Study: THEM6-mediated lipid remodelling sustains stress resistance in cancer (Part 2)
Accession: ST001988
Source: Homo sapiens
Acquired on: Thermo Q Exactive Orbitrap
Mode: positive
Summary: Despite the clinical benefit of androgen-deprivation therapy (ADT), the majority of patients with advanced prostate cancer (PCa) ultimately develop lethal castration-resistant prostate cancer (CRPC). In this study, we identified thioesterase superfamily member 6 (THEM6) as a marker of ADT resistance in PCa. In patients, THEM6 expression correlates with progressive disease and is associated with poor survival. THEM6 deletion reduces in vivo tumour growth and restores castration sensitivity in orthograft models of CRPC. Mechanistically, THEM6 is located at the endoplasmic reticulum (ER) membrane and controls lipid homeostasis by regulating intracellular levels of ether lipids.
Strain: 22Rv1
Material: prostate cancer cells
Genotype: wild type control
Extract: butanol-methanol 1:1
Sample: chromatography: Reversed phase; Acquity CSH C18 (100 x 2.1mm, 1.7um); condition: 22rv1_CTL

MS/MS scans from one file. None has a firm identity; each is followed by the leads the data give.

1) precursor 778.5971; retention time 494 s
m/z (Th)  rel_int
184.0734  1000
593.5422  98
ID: Likely the lipid PS O-36:0 (C42H84NO9P, [M+H]+).
Annotated peaks: 184.0734 = C5H15NO4P+

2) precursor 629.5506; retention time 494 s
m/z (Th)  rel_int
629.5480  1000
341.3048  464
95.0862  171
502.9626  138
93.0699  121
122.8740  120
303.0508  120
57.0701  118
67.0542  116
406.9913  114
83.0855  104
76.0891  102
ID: Best ion formula, uncertain: C41H73O4+. This scan alone may not settle the call.
Annotated peaks: 629.5480 = C41H73O4+ (precursor); 341.3048 = C21H41O3+; 95.0862 = C7H11+; 93.0699 = C7H9+; 83.0855 = C6H11+; 67.0542 = C5H7+; 57.0701 = C4H9+

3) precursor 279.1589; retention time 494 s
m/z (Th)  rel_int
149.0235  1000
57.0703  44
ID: Likely formula C16H22O4 ([M+H]+, ion C16H23O4+). Class: Benzene and substituted derivatives.
Annotated peaks: 149.0235 = C8H5O3+; 57.0703 = C4H9+
Candidates for C16H22O4 [M+H]+, with the chance of each: Dibutyl phthalate, CCCCOC(=O)c1ccccc1C(=O)OCCCC: 0.30; Octyl hydrogen phthalate, CCCCCCCCOC(=O)c1ccccc1C(=O)O: 0.11; Diisobutyl phthalate, CC(C)COC(=O)c1ccccc1C(=O)OCC(C)C: 0.09; Butyl isobutyl phthalate, CCCCOC(=O)c1ccccc1C(=O)OCC(C)C: 0.05; not listed: 0.45

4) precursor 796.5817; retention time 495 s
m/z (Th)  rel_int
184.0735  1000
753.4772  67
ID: Best ion formula, uncertain: C45H83NO8P+. This scan alone may not settle the call.
Annotated peaks: 184.0735 = C5H15NO4P+

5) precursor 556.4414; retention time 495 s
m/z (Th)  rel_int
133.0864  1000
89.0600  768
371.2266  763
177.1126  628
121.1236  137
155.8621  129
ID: Likely Octaethylene glycol monododecyl ether, CCCCCCCCCCCCOCCOCCOCCOCCOCCOCCOCCOCCO or a close isomer (C28H58O9, [M+NH4]+).
Annotated peaks: 371.2266 = C16H35O9+; 177.1126 = C8H17O4+; 133.0864 = C6H13O3+; 89.0600 = C4H9O2+
Candidates for C28H58O9 [M+NH4]+, with the chance of each: Octaethylene glycol monododecyl ether, CCCCCCCCCCCCOCCOCCOCCOCCOCCOCCOCCOCCO: 0.75; not listed: 0.25

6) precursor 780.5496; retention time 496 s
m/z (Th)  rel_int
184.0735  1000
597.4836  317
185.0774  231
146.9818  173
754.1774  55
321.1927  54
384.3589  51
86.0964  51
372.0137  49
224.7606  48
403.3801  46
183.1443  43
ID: Best ion formula, uncertain: C42H80NNaO8P+. This ion alone may not settle the call.
Annotated peaks: 403.3801 = C24H51O4+; 384.3589 = C25H47NNa+; 146.9818 = C2H5NaO4P+; 86.0964 = C5H12N+

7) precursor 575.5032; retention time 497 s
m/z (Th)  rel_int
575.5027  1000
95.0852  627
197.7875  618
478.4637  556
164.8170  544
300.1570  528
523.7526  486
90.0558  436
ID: Best ion formula, uncertain: C37H67O4+. This scan alone may not settle the call. Much of the strong signal is not assigned to this ion.

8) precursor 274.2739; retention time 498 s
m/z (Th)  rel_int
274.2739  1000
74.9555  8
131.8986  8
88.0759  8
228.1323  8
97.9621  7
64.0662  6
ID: Best ion formula, uncertain: C16H36NO2+.

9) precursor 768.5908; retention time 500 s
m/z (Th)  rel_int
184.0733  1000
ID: Best ion formula, uncertain: C44H83NO7P+.
Annotated peaks: 184.0733 = C5H15NO4P+

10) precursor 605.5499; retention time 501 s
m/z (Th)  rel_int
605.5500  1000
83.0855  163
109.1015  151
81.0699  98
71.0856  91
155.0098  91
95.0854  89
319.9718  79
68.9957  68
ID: Best ion formula, uncertain: C39H73O4+. Class: Glycerolipids.
Annotated peaks: 605.5500 = C39H73O4+ (precursor); 109.1015 = C8H13+; 95.0854 = C7H11+; 83.0855 = C6H11+; 81.0699 = C6H9+; 71.0856 = C5H11+

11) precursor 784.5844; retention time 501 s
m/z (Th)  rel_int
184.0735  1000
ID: Likely the lipid PC 36:3 (C44H82NO8P, [M+H]+).
Annotated peaks: 184.0735 = C5H15NO4P+

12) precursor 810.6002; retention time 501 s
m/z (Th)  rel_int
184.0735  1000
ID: Likely formula C46H84NO8P ([M+H]+, ion C46H85NO8P+).
Annotated peaks: 184.0735 = C5H15NO4P+

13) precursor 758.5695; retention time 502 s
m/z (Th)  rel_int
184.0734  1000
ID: Likely formula C42H80NO8P ([M+H]+, ion C42H81NO8P+). Class: Glycerophospholipids.
Annotated peaks: 184.0734 = C5H15NO4P+

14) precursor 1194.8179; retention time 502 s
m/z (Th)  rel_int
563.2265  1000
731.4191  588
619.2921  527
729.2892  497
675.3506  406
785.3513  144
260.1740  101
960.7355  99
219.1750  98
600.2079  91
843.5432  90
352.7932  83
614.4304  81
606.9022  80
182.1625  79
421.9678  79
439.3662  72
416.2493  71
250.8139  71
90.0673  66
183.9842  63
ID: Best ion formula, uncertain: C73H112NO12+.
Annotated peaks: 843.5432 = C52H75O9+; 785.3513 = C45H53O12+; 729.2892 = C41H45O12+; 675.3506 = C40H51O9+; 416.2493 = C17H38NO10+; 219.1750 = C15H23O+

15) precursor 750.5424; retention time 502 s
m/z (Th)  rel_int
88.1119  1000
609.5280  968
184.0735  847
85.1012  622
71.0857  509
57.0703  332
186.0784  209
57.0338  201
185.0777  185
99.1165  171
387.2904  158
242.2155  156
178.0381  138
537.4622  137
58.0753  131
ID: Best ion formula, uncertain: C43H77NO7P+. Class: Glycerophospholipids. This scan alone may not settle the call.
Annotated peaks: 537.4622 = C30H66O5P+; 387.2904 = C25H39O3+; 184.0735 = C5H15NO4P+; 99.1165 = C7H15+; 88.1119 = C5H14N+; 85.1012 = C6H13+; 71.0857 = C5H11+; 57.0703 = C4H9+; 57.0338 = C3H5O+

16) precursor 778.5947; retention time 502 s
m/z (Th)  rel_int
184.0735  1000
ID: Tentatively the lipid PS O-36:0 (C42H84NO9P, [M+H]+).
Annotated peaks: 184.0735 = C5H15NO4P+

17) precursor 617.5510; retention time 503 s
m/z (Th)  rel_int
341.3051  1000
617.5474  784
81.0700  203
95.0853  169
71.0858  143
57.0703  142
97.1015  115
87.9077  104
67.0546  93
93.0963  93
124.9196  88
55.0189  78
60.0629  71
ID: Best ion formula, uncertain: C40H73O4+. This scan alone may not settle the call.
Annotated peaks: 617.5474 = C40H73O4+ (precursor); 341.3051 = C21H41O3+; 97.1015 = C7H13+; 95.0853 = C7H11+; 81.0700 = C6H9+; 71.0858 = C5H11+; 67.0546 = C5H7+; 57.0703 = C4H9+

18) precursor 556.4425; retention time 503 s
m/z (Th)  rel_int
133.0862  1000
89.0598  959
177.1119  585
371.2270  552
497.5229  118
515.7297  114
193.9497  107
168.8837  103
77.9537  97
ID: Likely Octaethylene glycol monododecyl ether, CCCCCCCCCCCCOCCOCCOCCOCCOCCOCCOCCOCCO or a close isomer (C28H58O9, [M+NH4]+). Class: Organooxygen compounds.
Annotated peaks: 371.2270 = C16H35O9+; 177.1119 = C8H17O4+; 133.0862 = C6H13O3+; 89.0598 = C4H9O2+
Candidates for C28H58O9 [M+NH4]+, with the chance of each: Octaethylene glycol monododecyl ether, CCCCCCCCCCCCOCCOCCOCCOCCOCCOCCOCCOCCO: 0.74; not listed: 0.26

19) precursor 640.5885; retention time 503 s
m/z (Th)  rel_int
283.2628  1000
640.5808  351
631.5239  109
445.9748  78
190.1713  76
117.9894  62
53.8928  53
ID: Best ion formula, uncertain: C39H78NO5+. This scan alone may not settle the call.
Annotated peaks: 640.5808 = C39H78NO5+ (precursor); 283.2628 = C18H35O2+

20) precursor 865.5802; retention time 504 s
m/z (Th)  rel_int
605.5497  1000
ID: Likely formula C45H85O13P ([M+H]+, ion C45H86O13P+). Class: Glycerophospholipids.
Annotated peaks: 605.5497 = C39H73O4+

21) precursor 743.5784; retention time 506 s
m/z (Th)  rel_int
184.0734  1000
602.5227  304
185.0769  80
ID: Likely the lipid PC O-34:3 (C42H80NO7P, [M+H]+). The selected precursor is its M+1 isotope peak.

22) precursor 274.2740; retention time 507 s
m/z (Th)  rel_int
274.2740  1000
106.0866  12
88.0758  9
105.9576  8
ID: Composition C16H36NO2+; not identified further.
Annotated peaks: 274.2740 = C16H36NO2+ (precursor); 106.0866 = C4H12NO2+; 88.0758 = C4H10NO+
Candidates, with the chance of each: Palmitic acid, CCCCCCCCCCCCCCCC(=O)O as [M+NH4]+: 0.30; Lauryldiethanolamine, CCCCCCCCCCCCN(CCO)CCO as [M+H]+: 0.07; not listed: 0.63
